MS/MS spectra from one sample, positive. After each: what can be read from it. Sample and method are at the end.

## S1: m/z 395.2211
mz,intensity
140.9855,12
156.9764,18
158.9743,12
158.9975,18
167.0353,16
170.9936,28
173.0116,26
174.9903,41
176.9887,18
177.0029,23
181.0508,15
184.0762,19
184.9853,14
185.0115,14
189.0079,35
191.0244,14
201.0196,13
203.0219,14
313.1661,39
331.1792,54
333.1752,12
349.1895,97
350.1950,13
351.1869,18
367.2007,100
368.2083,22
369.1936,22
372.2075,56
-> Reads as iron adduct ion (FeC17H38N3O2Na+). tR 630 s.

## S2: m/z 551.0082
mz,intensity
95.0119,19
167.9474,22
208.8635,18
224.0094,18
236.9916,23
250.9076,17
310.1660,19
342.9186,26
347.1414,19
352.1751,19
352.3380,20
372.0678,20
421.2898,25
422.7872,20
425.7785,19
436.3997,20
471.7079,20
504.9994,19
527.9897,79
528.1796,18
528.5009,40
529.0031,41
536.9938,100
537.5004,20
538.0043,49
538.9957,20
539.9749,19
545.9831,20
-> Unassigned. tR 633 s.

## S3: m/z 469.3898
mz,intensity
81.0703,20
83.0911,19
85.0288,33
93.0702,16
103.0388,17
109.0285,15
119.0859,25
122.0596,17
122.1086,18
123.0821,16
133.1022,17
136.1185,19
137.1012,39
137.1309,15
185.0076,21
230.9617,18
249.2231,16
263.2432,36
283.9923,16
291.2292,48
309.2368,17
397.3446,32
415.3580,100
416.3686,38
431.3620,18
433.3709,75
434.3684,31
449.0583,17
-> Ion formula probably C28H53O5+. A better scan would help confirm this. Much of the strong signal is not assigned to this ion. tR 633 s.

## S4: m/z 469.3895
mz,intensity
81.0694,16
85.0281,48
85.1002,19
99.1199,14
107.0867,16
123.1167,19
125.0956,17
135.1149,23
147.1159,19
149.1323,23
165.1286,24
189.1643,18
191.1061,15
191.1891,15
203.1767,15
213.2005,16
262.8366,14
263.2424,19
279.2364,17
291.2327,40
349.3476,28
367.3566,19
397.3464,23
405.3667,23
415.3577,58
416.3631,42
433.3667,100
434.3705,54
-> Ion formula probably C28H53O5+. tR 634 s.
Peak formulas, by exact mass: 81.0694 C6H9+ | 85.0281 C4H5O2+ | 85.1002 C6H13+ | 123.1167 C9H15+ | 125.0956 C8H13O+ | 147.1159 C11H15+ | 149.1323 C11H17+ | 189.1643 C14H21+ | 191.1061 C12H15O2+ | 349.3476 C24H45O+ | 367.3566 C24H47O2+ | 397.3464 C28H45O+ | 415.3577 C28H47O2+ | 416.3631 C28H48O2+• | 433.3667 C28H49O3+

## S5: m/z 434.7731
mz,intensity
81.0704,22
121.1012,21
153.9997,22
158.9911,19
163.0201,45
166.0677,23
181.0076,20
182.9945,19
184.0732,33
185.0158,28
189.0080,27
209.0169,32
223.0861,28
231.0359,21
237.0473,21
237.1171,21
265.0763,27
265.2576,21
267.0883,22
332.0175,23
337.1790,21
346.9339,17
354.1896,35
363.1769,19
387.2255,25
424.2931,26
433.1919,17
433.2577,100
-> No confident match or formula. tR 637 s.

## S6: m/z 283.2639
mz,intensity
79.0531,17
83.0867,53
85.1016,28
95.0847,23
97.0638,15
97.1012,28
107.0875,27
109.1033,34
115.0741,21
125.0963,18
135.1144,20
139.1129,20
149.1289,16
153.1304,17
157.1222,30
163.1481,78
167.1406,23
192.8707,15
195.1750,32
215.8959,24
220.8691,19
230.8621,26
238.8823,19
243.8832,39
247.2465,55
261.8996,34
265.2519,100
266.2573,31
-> Ion formula C18H35O2+; adduct and structure open. Much of the strong signal is not assigned to this ion. tR 638 s.

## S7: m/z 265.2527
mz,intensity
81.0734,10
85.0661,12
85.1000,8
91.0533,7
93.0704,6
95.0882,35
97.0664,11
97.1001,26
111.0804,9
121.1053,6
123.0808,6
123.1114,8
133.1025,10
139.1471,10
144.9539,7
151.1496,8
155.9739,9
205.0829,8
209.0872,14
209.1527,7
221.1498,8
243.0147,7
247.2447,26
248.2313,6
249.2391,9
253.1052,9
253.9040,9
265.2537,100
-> Ion formula C18H33O+; adduct and structure open. tR 639 s.

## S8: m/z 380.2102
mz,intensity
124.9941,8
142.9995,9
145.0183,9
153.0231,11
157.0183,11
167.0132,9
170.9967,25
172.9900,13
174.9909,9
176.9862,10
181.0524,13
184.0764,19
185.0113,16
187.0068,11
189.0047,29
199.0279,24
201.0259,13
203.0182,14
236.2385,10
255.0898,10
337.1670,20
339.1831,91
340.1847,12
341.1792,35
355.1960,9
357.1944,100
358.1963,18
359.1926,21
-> Likely metal adduct ion. tR 639 s.

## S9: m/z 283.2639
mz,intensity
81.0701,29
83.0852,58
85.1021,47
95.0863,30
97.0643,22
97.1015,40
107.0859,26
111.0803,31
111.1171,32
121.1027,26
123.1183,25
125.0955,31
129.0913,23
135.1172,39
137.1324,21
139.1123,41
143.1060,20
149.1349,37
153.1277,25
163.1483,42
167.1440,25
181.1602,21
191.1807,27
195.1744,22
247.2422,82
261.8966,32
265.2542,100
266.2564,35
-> Ion formula C18H35O2+; adduct and structure open. tR 640 s.
Peak formulas, by exact mass: 81.0701 C6H9+ | 83.0852 C6H11+ | 85.1021 C6H13+ | 95.0863 C7H11+ | 97.0643 C6H9O+ | 97.1015 C7H13+ | 107.0859 C8H11+ | 111.0803 C7H11O+ | 111.1171 C8H15+ | 125.0955 C8H13O+ | 129.0913 C7H13O2+ | 135.1172 C10H15+ | 137.1324 C10H17+ | 139.1123 C9H15O+ | 143.1060 C8H15O2+ | 153.1277 C10H17O+ | 195.1744 C13H23O+ | 247.2422 C18H31+

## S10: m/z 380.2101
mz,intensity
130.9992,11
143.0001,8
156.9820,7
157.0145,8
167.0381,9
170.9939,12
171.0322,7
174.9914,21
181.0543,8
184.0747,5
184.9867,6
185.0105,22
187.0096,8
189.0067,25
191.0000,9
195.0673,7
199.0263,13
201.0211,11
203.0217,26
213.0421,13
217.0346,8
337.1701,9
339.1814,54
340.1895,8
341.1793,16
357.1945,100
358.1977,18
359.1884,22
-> Likely metal adduct ion. tR 640 s.

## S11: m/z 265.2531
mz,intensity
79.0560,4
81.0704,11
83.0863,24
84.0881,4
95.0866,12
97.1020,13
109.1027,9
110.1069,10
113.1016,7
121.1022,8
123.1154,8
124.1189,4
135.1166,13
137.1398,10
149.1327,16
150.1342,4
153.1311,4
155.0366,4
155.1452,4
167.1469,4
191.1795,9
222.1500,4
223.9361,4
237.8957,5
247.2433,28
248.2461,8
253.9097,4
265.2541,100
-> Ion C18H33O+, likely [M+H-H2O]+ of C18H34O2; structure open. tR 641 s.

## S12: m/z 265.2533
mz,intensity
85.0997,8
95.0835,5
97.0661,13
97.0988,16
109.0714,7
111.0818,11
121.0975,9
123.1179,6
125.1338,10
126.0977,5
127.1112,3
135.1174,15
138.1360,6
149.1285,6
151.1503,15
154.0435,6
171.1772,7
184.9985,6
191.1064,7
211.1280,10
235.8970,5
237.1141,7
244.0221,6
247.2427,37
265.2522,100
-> Ion formula C18H33O+; adduct and structure open. tR 642 s.

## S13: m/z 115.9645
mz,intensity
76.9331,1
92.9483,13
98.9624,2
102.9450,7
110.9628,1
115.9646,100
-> Likely inorganic or metal-containing ion. tR 645 s.

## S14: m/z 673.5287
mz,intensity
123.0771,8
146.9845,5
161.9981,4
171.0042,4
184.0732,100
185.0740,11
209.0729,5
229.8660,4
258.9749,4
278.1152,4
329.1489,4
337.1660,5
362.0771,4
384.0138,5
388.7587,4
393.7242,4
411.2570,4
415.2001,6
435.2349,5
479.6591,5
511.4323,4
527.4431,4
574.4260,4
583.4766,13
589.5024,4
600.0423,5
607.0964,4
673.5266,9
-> Ion C37H74N2O6P+, likely [M+H]+ of C37H73N2O6P; structure open. Class: Sphingolipids. tR 646 s.
Peak formulas, by exact mass: 123.0771 C3H11N2O3+ | 146.9845 C4H4O4P+ | 184.0732 C5H15NO4P+ | 278.1152 C11H21NO5P+ | 673.5266 C37H74N2O6P+ (precursor)

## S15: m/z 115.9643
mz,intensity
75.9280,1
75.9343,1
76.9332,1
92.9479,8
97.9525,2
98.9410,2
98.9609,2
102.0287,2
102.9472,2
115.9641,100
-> Likely inorganic or metal-containing ion. tR 646 s.

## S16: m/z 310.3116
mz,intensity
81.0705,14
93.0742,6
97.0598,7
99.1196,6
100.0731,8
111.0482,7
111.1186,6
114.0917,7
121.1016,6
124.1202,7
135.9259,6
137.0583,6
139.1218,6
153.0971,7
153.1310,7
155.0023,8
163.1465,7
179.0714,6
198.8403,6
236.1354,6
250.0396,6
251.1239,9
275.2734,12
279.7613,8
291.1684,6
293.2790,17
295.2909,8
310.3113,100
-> Ion formula probably C20H40NO+. A better scan would help confirm this. tR 651 s.

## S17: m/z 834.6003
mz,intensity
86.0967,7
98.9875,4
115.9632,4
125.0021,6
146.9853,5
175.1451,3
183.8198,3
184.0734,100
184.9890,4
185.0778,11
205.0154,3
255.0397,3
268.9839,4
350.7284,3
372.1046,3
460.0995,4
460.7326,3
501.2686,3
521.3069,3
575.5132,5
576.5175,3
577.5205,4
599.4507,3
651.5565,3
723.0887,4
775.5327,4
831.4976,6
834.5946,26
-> Probably PC 40:6, C48H84NO8P, as [M+H]+. tR 652 s.
Peak formulas, by exact mass: 86.0967 C5H12N+ | 184.0734 C5H15NO4P+ | 575.5132 C34H72O4P+ | 577.5205 C37H69O4+ | 834.5946 C48H85NO8P+ (precursor)

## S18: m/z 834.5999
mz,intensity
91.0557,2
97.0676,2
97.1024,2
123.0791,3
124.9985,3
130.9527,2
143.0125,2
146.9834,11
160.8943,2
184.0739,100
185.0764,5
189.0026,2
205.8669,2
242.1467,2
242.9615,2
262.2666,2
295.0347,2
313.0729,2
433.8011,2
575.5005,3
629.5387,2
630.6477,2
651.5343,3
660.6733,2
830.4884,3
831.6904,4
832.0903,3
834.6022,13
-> Probably PC 40:6, C48H84NO8P, as [M+H]+. A better scan would help confirm this. tR 653 s.
Peak formulas, by exact mass: 146.9834 C4H4O4P+ | 184.0739 C5H15NO4P+ | 834.6022 C48H85NO8P+ (precursor)

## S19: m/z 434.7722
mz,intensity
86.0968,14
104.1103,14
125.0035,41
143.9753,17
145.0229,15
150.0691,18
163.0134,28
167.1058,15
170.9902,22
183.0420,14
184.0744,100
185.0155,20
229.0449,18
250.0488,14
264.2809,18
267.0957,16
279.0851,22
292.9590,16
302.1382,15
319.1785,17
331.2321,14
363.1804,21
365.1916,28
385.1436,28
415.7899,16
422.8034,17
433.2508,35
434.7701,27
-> Unknown. tR 654 s.

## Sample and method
Organism: Homo sapiens
Mass spectrometer: maXis 4G
Preparation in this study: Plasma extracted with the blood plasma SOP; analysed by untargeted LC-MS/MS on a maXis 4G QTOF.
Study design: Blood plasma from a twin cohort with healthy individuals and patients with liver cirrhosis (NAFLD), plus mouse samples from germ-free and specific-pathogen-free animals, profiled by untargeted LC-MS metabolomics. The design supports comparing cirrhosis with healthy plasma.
Material: blood plasma
Clinical group: healthy
Dataset: Nobel twin study blood plasma
Repository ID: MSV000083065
